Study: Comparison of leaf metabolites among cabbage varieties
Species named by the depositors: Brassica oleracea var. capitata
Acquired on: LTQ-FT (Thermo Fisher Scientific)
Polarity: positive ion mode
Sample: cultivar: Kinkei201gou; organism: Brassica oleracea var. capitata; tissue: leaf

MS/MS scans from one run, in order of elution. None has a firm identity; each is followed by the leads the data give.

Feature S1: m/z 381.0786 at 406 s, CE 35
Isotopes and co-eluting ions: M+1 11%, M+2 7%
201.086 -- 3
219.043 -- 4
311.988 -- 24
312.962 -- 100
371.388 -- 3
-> Likely inorganic or metal-containing ion. Confidence 0.80.

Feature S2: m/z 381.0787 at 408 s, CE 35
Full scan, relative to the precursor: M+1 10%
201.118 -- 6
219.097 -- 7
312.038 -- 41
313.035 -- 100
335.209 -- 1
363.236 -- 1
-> Likely inorganic or metal-containing ion. A better scan would help confirm this. Confidence 0.78.

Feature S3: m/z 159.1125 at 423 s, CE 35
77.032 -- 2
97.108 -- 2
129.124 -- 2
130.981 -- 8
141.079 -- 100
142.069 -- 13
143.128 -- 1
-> C7H15N2O2+; most likely C7H14N2O2 as [M+H]+. No structure assigned. A better scan would help confirm this. Confidence 0.84.

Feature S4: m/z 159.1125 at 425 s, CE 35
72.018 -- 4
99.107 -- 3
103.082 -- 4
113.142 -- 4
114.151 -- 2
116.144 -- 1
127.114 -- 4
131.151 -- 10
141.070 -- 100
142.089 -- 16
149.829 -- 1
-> Composition C7H15N2O2+; not identified further. A better scan would help confirm this. Some main peaks are unassigned, so the spectrum may be mixed.

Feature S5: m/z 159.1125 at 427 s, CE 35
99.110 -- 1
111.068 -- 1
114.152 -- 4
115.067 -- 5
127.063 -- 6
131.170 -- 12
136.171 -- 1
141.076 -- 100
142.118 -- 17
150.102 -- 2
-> Composition C7H15N2O2+; not identified further. A better scan would help confirm this. Some main peaks are unassigned, so the spectrum may be mixed.

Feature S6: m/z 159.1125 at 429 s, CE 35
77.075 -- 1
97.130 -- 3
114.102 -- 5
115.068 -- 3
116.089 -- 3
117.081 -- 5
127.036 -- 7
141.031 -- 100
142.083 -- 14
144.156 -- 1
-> Composition C7H15N2O2+; not identified further. A better scan would help confirm this. Some main peaks are unassigned, so the spectrum may be mixed.

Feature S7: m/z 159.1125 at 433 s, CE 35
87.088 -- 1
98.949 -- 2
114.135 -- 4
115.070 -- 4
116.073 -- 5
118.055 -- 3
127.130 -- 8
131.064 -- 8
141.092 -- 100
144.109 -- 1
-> Composition C7H15N2O2+; not identified further. A better scan would help confirm this. Some main peaks are unassigned, so the spectrum may be mixed.

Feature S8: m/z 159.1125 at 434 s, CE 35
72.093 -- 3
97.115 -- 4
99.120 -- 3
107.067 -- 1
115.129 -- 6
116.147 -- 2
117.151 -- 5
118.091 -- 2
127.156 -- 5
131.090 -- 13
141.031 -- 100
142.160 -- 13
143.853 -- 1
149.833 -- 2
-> Composition C7H15N2O2+; not identified further. A better scan would help confirm this. Some main peaks are unassigned, so the spectrum may be mixed.

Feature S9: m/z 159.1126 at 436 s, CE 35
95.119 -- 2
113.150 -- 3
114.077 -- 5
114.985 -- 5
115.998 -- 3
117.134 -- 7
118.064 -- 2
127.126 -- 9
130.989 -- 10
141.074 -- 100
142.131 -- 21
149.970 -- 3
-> Composition C7H15N2O2+; not identified further. A better scan would help confirm this. Some main peaks are unassigned, so the spectrum may be mixed.

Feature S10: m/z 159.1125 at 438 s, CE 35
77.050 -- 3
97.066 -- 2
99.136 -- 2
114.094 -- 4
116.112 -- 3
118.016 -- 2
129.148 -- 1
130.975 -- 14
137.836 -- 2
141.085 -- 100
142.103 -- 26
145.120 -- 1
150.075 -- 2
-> Composition C7H15N2O2+; not identified further. A better scan would help confirm this. Some main peaks are unassigned, so the spectrum may be mixed. The spectrum may be mixed.

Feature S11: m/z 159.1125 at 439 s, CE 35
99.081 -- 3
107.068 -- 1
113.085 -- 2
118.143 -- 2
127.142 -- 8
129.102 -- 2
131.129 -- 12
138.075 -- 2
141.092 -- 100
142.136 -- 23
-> Composition C7H15N2O2+; not identified further. A better scan would help confirm this. Some main peaks are unassigned, so the spectrum may be mixed.

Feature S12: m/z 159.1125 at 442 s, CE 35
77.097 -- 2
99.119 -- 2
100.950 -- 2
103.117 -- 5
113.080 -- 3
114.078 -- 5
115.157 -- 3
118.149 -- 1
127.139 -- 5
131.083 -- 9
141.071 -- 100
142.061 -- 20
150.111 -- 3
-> Composition C7H15N2O2+; not identified further. A better scan would help confirm this. Some main peaks are unassigned, so the spectrum may be mixed.

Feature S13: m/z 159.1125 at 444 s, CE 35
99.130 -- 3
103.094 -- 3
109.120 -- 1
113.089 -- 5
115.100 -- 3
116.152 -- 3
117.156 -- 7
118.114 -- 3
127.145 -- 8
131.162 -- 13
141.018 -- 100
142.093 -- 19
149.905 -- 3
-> Composition C7H15N2O2+; not identified further. A better scan would help confirm this. Some main peaks are unassigned, so the spectrum may be mixed.

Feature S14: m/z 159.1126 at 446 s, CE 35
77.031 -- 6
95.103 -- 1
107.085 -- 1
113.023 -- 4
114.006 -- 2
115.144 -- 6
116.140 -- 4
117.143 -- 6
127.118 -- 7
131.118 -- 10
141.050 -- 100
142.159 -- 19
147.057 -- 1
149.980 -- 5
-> Composition C7H15N2O2+; not identified further. A better scan would help confirm this. Some main peaks are unassigned, so the spectrum may be mixed. The spectrum may be mixed.

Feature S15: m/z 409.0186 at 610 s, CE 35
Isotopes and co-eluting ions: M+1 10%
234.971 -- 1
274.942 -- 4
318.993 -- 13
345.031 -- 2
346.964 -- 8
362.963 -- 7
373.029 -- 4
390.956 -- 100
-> Likely inorganic or metal-containing ion. A better scan would help confirm this. Confidence 0.78.

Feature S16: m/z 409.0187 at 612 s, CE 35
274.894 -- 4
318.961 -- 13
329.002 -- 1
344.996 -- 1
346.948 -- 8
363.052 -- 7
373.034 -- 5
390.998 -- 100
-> Likely inorganic or metal-containing ion. A better scan would help confirm this. Confidence 0.78.

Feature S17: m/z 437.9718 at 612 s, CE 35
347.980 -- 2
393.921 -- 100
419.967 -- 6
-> Likely inorganic or metal-containing ion. A better scan would help confirm this. Confidence 0.78.

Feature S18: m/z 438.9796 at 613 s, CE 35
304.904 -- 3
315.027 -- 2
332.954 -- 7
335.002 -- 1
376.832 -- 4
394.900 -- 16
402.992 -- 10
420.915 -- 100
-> Likely inorganic or metal-containing ion. A better scan would help confirm this. Confidence 0.78.

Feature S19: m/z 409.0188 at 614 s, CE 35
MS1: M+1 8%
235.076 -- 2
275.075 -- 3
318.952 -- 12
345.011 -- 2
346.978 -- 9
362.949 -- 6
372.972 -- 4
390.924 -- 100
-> Likely inorganic or metal-containing ion. A better scan would help confirm this. Confidence 0.78.

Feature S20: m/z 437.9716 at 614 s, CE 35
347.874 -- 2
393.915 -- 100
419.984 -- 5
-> Likely inorganic or metal-containing ion. Confidence 0.80.

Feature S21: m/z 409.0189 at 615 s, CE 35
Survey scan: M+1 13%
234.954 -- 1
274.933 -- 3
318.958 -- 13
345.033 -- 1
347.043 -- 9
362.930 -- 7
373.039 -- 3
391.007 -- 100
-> Likely inorganic or metal-containing ion. A better scan would help confirm this. Confidence 0.78.

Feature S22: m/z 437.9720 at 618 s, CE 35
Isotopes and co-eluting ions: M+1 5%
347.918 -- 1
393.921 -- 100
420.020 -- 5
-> Likely inorganic or metal-containing ion. A better scan would help confirm this. Confidence 0.78.
